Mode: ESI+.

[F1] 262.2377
80.9475 [301]
116.1064 [307] = C6H14NO+
155.8821 [136]
158.1534 [603] = C9H20NO+
202.0777 [39]
202.1800 [999] = C11H24NO2+
Interpretation: Likely formula C14H31NO3 ([M+H]+, ion C14H32NO3+). Estimated probability 0.73. tR 12.2 min.
Ranked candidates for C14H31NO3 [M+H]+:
0.09 2-ethoxy-N,N-bis(2-propan-2-yloxyethyl)ethanamine, CCOCCN(CCOC(C)C)CCOC(C)C
0.08 CCCOCCN(CCOCC)CCOCCC (in silico)
0.83 something else

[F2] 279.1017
76.9238 [74]
80.9475 [463]
147.0910 [102]
147.1039 [174]
147.1155 [91]
149.0229 [141] = C8H5O3+
164.8264 [77]
179.9676 [88]
223.0757 [443] = C15H11O2+
233.0595 [110] = C16H9O2+
251.0708 [999] = C16H11O3+
Interpretation: Ion formula probably C18H15O3+. Estimated probability 0.67. tR 12.2 min.

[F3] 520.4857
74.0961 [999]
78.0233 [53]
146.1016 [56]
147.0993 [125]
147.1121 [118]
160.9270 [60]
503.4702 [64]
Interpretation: Low-mass fragments fit 147.1121 C6H15N2O2+, 74.0961 C4H12N+. tR 12.2 min.

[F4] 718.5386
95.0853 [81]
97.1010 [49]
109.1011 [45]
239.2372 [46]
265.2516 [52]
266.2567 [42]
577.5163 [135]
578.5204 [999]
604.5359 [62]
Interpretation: Composition C39H77NO8P+; not identified further. This scan alone may not settle the call. tR 12.4 min.

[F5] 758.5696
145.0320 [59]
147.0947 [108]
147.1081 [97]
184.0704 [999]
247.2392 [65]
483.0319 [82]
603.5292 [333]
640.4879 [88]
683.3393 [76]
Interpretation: Composition C42H81NO8P+; not identified further. This scan alone may not settle the call. tR 12.6 min.

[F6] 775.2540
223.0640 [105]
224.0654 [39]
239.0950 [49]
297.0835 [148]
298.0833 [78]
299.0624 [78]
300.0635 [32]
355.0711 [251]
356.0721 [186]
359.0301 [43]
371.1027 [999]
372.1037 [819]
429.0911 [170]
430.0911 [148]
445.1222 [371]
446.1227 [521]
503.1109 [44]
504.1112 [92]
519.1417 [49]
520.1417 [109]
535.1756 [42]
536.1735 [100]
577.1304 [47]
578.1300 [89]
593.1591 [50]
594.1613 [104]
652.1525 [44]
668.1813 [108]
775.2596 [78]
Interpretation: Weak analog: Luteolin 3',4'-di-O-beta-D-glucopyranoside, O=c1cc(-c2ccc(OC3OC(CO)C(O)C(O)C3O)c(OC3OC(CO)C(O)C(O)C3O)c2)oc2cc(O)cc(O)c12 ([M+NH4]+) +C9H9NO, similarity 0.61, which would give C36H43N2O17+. tR 12.7 min.

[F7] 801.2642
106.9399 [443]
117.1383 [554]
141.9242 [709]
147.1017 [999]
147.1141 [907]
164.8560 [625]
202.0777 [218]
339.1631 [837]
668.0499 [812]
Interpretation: Low-mass fragments fit 147.1017 C7H15O3+, 117.1383 C6H17N2+. tR 12.8 min.

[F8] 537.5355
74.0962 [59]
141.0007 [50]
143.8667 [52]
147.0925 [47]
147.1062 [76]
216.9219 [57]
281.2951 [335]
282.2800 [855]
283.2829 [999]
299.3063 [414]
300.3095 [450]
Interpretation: Composition C34H69N2O2+; not identified further. This scan alone may not settle the call. tR 12.9 min.

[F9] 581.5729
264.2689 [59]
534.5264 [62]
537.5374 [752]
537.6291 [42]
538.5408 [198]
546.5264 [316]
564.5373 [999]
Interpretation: Likely inorganic or metal-containing ion. Estimated probability 0.80. tR 13.0 min.

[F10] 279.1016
80.9475 [292]
108.8905 [73]
131.1725 [60]
147.0987 [104]
147.1109 [94]
149.0229 [94] = C8H5O3+
223.0764 [242]
233.0597 [81] = C16H9O2+
251.0705 [999] = C16H11O3+
Interpretation: Ion formula probably C18H15O3+. Estimated probability 0.67. tR 13.0 min.

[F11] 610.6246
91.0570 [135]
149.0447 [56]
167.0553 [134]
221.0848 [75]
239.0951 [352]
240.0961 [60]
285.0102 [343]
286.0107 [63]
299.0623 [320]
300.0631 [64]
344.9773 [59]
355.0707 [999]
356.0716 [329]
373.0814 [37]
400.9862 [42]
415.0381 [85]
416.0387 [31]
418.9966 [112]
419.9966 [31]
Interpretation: Likely siloxane background ion. Estimated probability 0.95. tR 13.1 min.

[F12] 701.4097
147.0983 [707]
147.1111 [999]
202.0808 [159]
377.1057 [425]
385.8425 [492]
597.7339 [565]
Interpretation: Composition C42H63KO4P+; not identified further. This ion alone may not settle the call. Much of the strong signal is not assigned to this ion. tR 13.1 min.

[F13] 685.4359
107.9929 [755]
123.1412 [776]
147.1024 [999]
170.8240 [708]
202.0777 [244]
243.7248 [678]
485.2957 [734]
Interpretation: Composition C42H63NaO4P+; not identified further. This ion alone may not settle the call. Much of the strong signal is not assigned to this ion. tR 13.2 min.

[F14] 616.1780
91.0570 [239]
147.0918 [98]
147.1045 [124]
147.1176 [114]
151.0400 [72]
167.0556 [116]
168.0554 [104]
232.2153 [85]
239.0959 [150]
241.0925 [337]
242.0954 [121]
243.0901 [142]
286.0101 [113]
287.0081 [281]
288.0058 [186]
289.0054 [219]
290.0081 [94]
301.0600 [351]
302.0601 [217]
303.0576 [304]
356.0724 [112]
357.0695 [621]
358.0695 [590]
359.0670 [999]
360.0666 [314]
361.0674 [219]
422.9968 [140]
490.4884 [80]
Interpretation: Low-mass fragments fit 168.0554 C10H6N3+, 167.0556 C6H7N4O2+, 147.0918 C9H11N2+. tR 13.3 min.

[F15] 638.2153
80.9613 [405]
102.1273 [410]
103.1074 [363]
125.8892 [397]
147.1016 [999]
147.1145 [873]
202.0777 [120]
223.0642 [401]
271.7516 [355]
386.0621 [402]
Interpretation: Low-mass fragments fit 147.1016 C7H15O3+, 102.1273 C6H16N+. tR 13.3 min.

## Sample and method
Instrument: Orbitrap ID-X
Run details: run type: pooled QC; method: reverse phase, positive mode, MS/MS without DDA, Orbitrap ID-X
Data set: Komagataella phaffii lipids RP IDX
